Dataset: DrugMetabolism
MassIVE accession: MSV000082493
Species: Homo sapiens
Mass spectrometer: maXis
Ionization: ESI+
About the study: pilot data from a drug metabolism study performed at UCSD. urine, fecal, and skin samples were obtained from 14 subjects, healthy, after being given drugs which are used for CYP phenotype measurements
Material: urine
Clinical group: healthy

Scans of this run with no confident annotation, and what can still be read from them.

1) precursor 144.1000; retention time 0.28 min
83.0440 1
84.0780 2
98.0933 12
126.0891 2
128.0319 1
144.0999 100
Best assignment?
Neutral losses: H2O to 126.0891, CH2O2 to 98.0933, C2H4O2 to 84.0780.

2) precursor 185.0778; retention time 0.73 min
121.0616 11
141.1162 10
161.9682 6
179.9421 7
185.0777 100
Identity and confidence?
Best ion formula, uncertain: C7H14NaO4+.

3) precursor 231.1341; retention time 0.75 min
74.9487 5
84.0774 29
124.0141 9
126.0894 100 C7H12NO+
127.0964 5
128.1167 5
129.1009 8 C6H13N2O+
138.0610 8
142.0881 5
143.1172 11 C7H15N2O+ (loss of C3H4O3)
144.1201 6
151.0850 5 C8H11N2O+ (loss of C2H8O3)
152.0647 15
156.0288 10
171.0428 5
185.1303 15
189.1291 24
193.0311 5
207.9397 6
213.1207 15 C10H17N2O3+ (loss of H2O)
231.1334 43 C10H19N2O4+ precursor
Best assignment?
Tentatively N,N'-Diacetyl-lysine, CC(=O)NCCCCC(NC(C)=O)C(=O)O (C10H18N2O4, [M+H]+). Likely class: Carboxylic acids and derivatives. This scan alone may not settle the call.
Possible structures for C10H18N2O4 [M+H]+ (probability): N,N'-Diacetyl-lysine, CC(=O)NCCCCC(NC(C)=O)C(=O)O 0.62; other 0.38

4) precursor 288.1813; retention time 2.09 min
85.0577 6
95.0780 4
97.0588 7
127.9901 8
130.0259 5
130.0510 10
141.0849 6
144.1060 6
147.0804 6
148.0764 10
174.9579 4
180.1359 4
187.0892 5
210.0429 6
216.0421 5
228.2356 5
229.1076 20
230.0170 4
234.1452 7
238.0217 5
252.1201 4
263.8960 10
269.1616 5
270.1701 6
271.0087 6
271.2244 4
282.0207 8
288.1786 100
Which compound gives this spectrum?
Neutral losses: H2O to 270.1701, C3H9N to 229.1076.

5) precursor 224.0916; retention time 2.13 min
83.0462 5
88.0346 21
91.0510 32
105.0323 5 C7H5O+
106.0472 100 C3H8NO3+
122.0241 10 C6H4NO2+
141.9551 6
159.9561 6
161.0562 7
172.9494 5
173.0282 6
175.0776 5
179.1164 5
180.9837 5
183.0694 5
184.9699 8
190.0308 7
192.0119 8
194.0308 5
200.9604 5
202.0161 8
202.9768 6
203.1520 5
206.0800 15 C11H12NO3+ (loss of H2O)
208.0182 6
208.0425 31
213.9810 5
224.0882 19 C11H14NO4+ precursor
Best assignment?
Likely formula C11H13NO4 ([M+H]+, ion C11H14NO4+). Likely class: Carboxylic acids and derivatives.
Possible structures for C11H13NO4 [M+H]+ (probability): phenylacetylserine, O=C(Cc1ccccc1)NC(CO)C(=O)O 0.15; other 0.85

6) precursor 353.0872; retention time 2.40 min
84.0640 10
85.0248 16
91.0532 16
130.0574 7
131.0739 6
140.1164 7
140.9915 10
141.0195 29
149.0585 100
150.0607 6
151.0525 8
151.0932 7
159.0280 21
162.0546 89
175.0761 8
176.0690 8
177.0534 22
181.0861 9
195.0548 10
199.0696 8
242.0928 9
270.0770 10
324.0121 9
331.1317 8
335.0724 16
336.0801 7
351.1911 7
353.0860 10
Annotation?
Neutral losses: H2O to 335.0724, C6H8O6 to 177.0534.

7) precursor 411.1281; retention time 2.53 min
119.0847 6 C9H11+
141.0171 9 C6H5O4+
159.0241 6
161.0949 15 C11H13O+
189.0899 15 C12H13O2+
207.1008 100 C12H15O3+
208.1063 10
411.1268 26 C19H23O10+ precursor
What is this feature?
Best ion formula, uncertain: C19H23O10+.

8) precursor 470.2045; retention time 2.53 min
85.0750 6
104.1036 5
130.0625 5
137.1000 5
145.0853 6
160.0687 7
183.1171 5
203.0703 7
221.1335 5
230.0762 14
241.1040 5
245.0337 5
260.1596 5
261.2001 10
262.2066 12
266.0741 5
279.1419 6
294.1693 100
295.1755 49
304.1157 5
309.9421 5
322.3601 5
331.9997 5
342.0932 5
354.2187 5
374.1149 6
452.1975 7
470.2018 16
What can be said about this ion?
Neutral losses: C6H8O6 to 294.1693. Small ions: 85.0750 C4H9N2+. Ranked ion formulas (unconfirmed): C25H29FN3O5+ (89% of fragment height).

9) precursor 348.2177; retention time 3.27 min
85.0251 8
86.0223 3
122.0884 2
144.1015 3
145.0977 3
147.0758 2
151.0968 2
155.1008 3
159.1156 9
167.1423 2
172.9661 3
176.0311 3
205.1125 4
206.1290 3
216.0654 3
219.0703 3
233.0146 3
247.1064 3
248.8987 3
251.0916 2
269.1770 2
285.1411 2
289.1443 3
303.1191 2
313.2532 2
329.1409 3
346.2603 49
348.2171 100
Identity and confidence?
Small ions: 159.1156 C12H15+, 86.0223 C3H4NO2+.

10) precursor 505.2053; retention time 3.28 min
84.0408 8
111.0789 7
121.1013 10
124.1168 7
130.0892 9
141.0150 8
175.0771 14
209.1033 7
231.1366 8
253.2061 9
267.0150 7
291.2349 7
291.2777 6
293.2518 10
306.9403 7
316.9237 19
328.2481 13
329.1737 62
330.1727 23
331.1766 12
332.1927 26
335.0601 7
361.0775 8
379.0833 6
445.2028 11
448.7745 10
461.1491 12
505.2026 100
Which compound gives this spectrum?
Neutral losses: C6H8O6 to 329.1737. Small ions: 121.1013 C9H13+.

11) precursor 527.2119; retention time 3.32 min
119.0837 5 C9H11+
127.0329 4
141.0137 10
145.0487 6 C6H9O4+
159.0278 6 C6H7O5+
161.1315 100 C12H17+
162.1337 21
207.1377 13 C13H19O2+
333.1640 5 C19H25O5+
351.1799 86 C19H27O6+
352.1813 17
353.1881 4
Best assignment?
Best ion formula, uncertain: C25H35O12+.

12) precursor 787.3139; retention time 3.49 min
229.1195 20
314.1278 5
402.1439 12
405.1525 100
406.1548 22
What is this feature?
Best ion formula, uncertain: C38H52NaO16+.

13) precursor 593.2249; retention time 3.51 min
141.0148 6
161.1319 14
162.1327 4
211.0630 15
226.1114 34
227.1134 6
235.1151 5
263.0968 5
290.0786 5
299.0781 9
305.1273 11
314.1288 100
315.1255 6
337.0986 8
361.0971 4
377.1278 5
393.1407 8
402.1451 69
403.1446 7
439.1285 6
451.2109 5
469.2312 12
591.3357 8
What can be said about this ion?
Ranked ion formulas (unconfirmed): C27H37N4O9S+ (96% of fragment height).

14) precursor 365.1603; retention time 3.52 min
97.0251 4
141.0168 5 C6H5O4+
161.1314 100 C12H17+
162.1344 12
163.1355 4
201.1260 6 C14H17O+
203.1379 4
Best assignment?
Best ion formula, uncertain: C19H25O7+.
Possible structures (probability): CC(C)Cc1ccc(C(C)C(=O)OC2OC(C(=O)O)C(O)C(O)C2O)cc1 as [M+H-H2O]+ 0.30; CC(C)Cc1ccc(C(C)C(=O)OCC(O)C2OC(=O)C(O)=C2O)cc1 as [M+H]+ 0.03; other 0.67
